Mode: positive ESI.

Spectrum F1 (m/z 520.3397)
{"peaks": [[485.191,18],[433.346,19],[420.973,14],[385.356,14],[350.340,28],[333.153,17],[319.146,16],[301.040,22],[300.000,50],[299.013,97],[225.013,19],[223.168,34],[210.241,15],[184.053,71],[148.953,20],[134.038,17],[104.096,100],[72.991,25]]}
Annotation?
Tentative composition C26H51NO7P+. A better scan would help confirm this. Some main peaks are unassigned, so the spectrum may be mixed. Eluted at 3416 s.

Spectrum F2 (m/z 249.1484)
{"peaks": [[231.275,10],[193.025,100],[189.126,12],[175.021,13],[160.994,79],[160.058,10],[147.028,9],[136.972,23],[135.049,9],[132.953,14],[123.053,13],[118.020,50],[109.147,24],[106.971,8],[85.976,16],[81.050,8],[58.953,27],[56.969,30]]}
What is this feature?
Tentative composition C15H21O3+. Some main peaks are unassigned, so the spectrum may be mixed. Eluted at 3421 s.

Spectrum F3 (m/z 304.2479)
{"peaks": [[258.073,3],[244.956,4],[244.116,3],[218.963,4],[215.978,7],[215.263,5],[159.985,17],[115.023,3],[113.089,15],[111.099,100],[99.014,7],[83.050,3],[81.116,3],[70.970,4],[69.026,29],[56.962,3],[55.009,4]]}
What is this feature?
Composition C16H34NO4+; not identified further. A better scan would help confirm this. Some main peaks are unassigned, so the spectrum may be mixed. Eluted at 3415 s.

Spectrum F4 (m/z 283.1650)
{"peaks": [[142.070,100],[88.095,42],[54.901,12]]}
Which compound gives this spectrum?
Tentative composition C14H23N2O4+. A better scan would help confirm this. Some main peaks are unassigned, so the spectrum may be mixed. Eluted at 3423 s.

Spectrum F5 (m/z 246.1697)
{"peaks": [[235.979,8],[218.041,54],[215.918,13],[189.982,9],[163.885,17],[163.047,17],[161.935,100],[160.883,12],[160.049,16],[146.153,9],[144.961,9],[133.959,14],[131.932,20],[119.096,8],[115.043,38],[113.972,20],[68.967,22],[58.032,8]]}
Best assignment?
Tentative composition C12H24NO4+. A better scan would help confirm this. Some main peaks are unassigned, so the spectrum may be mixed. Eluted at 3421 s.

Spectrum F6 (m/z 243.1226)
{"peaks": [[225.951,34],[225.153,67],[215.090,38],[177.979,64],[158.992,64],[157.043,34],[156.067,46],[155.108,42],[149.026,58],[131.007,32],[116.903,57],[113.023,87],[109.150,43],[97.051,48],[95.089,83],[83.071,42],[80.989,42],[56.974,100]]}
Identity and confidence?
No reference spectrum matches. No confident formula. Losses from the precursor: C2H4 to 215.090. Eluted at 3424 s.

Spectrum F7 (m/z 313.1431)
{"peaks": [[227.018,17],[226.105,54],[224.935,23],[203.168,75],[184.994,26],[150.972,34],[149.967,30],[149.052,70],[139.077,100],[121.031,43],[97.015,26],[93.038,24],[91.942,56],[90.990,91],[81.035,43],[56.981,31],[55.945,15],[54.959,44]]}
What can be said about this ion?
Tentative composition C19H21O4+. A better scan would help confirm this. Some main peaks are unassigned, so the spectrum may be mixed. Eluted at 3415 s.

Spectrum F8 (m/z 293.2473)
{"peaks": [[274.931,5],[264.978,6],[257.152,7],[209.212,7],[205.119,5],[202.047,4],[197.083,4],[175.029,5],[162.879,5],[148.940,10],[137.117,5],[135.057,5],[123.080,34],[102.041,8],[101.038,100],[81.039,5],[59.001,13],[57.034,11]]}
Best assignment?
Tentative composition C19H33O2+. Estimated probability 0.73. Eluted at 3421 s.
Peak formulas, by exact mass: 57.034 C3H5O+; 101.038 C8H5+ (loss of C11H28O2); 123.080 C8H11O+ (loss of C11H22O)

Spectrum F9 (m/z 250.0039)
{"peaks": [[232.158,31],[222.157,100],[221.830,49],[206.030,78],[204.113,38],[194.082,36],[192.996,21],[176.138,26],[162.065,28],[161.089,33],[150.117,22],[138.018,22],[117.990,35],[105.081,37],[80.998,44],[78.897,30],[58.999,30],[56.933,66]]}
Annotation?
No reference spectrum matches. No confident formula. Eluted at 3417 s.

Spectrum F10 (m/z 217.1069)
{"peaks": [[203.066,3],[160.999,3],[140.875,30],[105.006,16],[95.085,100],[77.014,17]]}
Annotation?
Tentative composition C10H17O5+. Another ion of the same compound would help confirm this. Estimated probability 0.73. Eluted at 3415 s.
Peak formulas, by exact mass: 95.085 C7H11+ (loss of C3H6O5)

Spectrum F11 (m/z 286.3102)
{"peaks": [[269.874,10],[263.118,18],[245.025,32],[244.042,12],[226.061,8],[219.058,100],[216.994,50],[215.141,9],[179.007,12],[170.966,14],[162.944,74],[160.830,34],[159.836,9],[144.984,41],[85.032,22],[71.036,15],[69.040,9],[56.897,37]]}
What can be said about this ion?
Tentative composition C18H40NO+. Some main peaks are unassigned, so the spectrum may be mixed. Eluted at 3420 s.

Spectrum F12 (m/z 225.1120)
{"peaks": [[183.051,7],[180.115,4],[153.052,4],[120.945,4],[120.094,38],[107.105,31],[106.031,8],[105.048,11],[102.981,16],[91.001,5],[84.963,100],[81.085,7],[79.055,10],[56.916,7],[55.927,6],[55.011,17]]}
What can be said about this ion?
Composition C12H17O4+; not identified further. A better scan would help confirm this. Some main peaks are unassigned, so the spectrum may be mixed. Eluted at 3421 s.

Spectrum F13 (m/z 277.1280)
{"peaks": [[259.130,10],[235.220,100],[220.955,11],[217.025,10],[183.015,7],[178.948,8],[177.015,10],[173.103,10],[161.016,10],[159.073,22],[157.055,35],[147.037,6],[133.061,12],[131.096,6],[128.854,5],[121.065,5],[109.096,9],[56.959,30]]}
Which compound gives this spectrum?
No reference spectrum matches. No confident formula. Eluted at 3421 s.

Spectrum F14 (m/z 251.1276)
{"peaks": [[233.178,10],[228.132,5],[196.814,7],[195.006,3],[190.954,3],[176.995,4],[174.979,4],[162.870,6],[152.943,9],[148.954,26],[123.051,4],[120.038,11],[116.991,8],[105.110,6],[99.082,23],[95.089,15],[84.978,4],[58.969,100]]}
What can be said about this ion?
Composition C14H19O4+; not identified further. A better scan would help confirm this. Some main peaks are unassigned, so the spectrum may be mixed. Eluted at 3420 s.

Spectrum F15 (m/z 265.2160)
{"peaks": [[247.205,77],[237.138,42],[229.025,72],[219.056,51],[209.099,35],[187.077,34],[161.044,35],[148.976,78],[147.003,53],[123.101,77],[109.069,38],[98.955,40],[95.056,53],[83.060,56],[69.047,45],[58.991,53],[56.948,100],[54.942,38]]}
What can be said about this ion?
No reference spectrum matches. No confident formula. Losses from the precursor: H2O to 247.205. Eluted at 3421 s.

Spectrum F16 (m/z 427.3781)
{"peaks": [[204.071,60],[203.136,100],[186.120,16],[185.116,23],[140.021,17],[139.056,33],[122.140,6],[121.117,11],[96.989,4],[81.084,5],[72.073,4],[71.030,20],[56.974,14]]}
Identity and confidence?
Tentative composition C26H51O4+. Some main peaks are unassigned, so the spectrum may be mixed. Eluted at 3419 s.

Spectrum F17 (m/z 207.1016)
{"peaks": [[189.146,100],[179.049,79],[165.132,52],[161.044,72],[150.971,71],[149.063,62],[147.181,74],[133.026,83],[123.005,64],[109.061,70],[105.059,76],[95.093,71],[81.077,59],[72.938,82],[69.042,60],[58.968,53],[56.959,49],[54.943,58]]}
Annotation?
Tentative composition C12H15O3+. Some main peaks are unassigned, so the spectrum may be mixed. Eluted at 3416 s.

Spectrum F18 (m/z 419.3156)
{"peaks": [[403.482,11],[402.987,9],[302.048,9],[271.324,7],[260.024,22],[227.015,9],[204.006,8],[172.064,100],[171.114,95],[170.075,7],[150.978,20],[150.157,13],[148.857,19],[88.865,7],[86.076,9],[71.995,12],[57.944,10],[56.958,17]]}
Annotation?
Tentative composition C26H43O4+. Some main peaks are unassigned, so the spectrum may be mixed. Eluted at 3421 s.

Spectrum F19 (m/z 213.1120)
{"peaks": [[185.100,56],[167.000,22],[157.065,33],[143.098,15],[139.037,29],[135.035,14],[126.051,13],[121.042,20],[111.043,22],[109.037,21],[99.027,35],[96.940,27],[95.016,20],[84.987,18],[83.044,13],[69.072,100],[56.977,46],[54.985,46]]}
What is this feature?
Tentative composition C11H17O4+. Some main peaks are unassigned, so the spectrum may be mixed. Eluted at 3417 s.

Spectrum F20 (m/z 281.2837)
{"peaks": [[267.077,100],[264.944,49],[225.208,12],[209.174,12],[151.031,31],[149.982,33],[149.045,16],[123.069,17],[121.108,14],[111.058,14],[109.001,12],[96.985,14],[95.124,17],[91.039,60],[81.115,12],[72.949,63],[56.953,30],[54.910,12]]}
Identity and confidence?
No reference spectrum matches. No confident formula. Eluted at 3423 s.

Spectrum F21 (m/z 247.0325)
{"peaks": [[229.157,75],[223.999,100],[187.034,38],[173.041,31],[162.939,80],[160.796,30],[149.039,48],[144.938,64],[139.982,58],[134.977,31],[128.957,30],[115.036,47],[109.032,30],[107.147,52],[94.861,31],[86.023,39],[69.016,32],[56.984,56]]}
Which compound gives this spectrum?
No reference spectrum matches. No confident formula. Eluted at 3417 s.

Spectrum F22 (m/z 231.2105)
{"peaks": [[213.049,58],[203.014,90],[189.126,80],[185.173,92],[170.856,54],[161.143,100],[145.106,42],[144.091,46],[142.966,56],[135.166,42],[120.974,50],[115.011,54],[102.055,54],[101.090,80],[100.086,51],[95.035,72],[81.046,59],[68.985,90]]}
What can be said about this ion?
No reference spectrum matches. No confident formula. Eluted at 3418 s.

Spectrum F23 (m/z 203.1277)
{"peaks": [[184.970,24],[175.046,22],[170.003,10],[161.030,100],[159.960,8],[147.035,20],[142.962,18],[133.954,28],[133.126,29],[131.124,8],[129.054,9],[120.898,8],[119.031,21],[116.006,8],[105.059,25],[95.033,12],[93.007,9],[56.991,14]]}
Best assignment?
Tentative composition C10H19O4+. Some main peaks are unassigned, so the spectrum may be mixed. Eluted at 3419 s.

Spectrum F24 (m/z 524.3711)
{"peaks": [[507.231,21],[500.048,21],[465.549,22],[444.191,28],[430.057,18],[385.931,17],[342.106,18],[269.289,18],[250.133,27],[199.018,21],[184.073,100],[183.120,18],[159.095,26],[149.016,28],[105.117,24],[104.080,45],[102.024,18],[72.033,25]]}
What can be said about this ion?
Composition C26H55NO7P+; not identified further. Some main peaks are unassigned, so the spectrum may be mixed. Eluted at 3414 s.

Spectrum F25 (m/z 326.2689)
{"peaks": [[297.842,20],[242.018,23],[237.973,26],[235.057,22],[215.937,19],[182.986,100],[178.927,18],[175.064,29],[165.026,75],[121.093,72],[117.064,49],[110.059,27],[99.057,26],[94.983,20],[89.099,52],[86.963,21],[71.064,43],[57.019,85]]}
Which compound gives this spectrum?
Tentative composition C19H36NO3+. Some main peaks are unassigned, so the spectrum may be mixed. Eluted at 3418 s.

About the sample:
Organism: Homo sapiens
MS platform: Orbitrap Eclipse
Study design: Lipidomics of NIST SRM 1950 reference plasma was used to test a capillary LC/nanoelectrospray method on an Orbitrap Tribrid instrument. MS/MS acquisition in the Orbitrap analyzer was compared with acquisition in the quadrupole linear ion trap (QLT), each in triplicate.
Sample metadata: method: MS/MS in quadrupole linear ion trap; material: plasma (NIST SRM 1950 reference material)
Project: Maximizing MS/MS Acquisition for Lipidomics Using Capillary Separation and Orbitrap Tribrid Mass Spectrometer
